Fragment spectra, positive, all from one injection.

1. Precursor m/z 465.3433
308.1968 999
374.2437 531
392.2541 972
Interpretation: Candidate ion formulas, none certain: C25H45N4O4+ (96% of fragment height). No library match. Elutes at 638 s.

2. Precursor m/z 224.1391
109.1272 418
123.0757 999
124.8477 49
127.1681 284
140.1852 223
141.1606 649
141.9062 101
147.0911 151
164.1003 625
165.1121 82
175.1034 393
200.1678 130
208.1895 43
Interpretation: Composition C11H18N3O2+; not identified further. A better scan would help confirm this. Elutes at 641 s.

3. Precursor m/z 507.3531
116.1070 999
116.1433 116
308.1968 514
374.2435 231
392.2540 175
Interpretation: Fragments with one fitting formula: 116.1433 C7H18N+. Candidate ion formulas, none certain: C27H47N4O5+ (100% of fragment height). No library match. Elutes at 649 s.

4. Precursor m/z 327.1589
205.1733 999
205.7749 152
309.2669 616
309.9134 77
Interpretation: Composition C20H23O4+; not identified further. A better scan would help confirm this. Much of the strong signal is not assigned to this ion. Elutes at 652 s.

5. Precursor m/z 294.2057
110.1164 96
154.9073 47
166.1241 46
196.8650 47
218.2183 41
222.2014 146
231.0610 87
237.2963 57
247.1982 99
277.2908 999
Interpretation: Ion formula probably C17H28NO3+. Much of the strong signal is not assigned to this ion. Elutes at 652 s.

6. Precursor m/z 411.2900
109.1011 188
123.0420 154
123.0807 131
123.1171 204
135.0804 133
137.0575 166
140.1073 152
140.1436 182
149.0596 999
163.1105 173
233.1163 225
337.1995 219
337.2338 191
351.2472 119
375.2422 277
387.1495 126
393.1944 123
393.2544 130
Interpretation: Fragments with one fitting formula: 140.1436 C9H18N+, 140.1073 C8H14NO+, 123.1171 C9H15+, 123.0807 C8H11O+, 109.1011 C8H13+. No confident formula. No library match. Elutes at 662 s.

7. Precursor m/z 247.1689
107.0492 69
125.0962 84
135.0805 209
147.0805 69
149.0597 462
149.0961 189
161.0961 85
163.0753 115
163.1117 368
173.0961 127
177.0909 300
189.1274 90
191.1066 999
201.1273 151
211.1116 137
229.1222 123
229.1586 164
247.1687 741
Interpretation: Ion C16H23O2+, likely [M+H]+ of C16H22O2; structure open. Elutes at 664 s.
Fragment ions: 247.1687 C16H23O2+ precursor; 229.1586 C16H21O+; 201.1273 C14H17O+; 191.1066 C12H15O2+; 189.1274 C13H17O+; 177.0909 C11H13O2+; 173.0961 C12H13O+; 163.1117 C11H15O+; 163.0753 C10H11O2+; 161.0961 C11H13O+; 149.0961 C10H13O+; 149.0597 C9H9O2+; 147.0805 C10H11O+; 135.0805 C9H11O+; 125.0962 C8H13O+; 107.0492 C7H7O+

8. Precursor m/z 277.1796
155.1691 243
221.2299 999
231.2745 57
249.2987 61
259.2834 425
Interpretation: Composition C17H25O3+; not identified further. A better scan would help confirm this. Much of the strong signal is not assigned to this ion. Elutes at 667 s.

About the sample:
Sample origin: Homo sapiens
Acquired on: LTQ Orbitrap Velos
Study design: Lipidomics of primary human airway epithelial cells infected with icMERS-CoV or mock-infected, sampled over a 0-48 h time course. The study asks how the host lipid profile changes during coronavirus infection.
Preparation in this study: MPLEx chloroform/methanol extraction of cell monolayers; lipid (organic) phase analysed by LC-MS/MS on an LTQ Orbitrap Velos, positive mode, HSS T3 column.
Time: 24 h
Method: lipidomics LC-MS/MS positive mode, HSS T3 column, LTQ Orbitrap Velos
Material: primary human airway epithelial cells
Treatment: icMERS-CoV infection
Dataset: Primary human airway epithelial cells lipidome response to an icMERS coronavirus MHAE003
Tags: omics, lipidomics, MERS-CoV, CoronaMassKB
